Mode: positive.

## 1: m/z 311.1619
mid, 5-30%: 83.0857 [C6H11+], 55.0183 [C3H3O+], 69.0701 [C5H9+], 79.0544 [C6H7+], 121.1011, 97.1013 [C7H13+] | high, above 30% of base peak: 311.1618 [precursor], 111.0804 [C7H11O+], 93.0699 [C7H9+], 95.0855 [C7H11+], 293.2112, 81.0700 [C6H9+], 67.0546 [C5H7+], 97.0648 [C6H9O+]
Best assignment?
C18H24NaO3+; most likely C18H24O3 as [M+Na]+. No structure assigned. Another ion of the same compound would help confirm this. Retention time: 4.8 min.

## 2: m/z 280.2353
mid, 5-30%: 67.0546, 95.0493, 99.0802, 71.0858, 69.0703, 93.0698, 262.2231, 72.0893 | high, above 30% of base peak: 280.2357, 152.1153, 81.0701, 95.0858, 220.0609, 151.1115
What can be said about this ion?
The ion is C18H31O2+. Likely class: Fatty Acyls. The selected precursor is its M+1 isotope peak. Retention time: 4.8 min.

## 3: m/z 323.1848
mid, 5-30%: 125.0598 [C7H9O2+], 123.0804 [C8H11O+], 189.0911 [C12H13O2+], 121.1011, 79.0544 [C6H7+], 135.0804 [C9H11O+], 287.1637 [C18H23O3+ (loss of 2 H2O)] | high, above 30% of base peak: 305.2473, 95.0855 [C7H11+], 97.0648 [C6H9O+], 81.0700 [C6H9+], 119.0856 [C9H11+], 57.0340 [C3H5O+], 93.0699 [C7H9+]
What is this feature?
C18H27O5+; most likely C18H26O5 as [M+H]+. No structure assigned. A better scan would help confirm this. Retention time: 4.7 min.

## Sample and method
Source given for the study: environmental samples
Instrument: Q Exactive
Preparation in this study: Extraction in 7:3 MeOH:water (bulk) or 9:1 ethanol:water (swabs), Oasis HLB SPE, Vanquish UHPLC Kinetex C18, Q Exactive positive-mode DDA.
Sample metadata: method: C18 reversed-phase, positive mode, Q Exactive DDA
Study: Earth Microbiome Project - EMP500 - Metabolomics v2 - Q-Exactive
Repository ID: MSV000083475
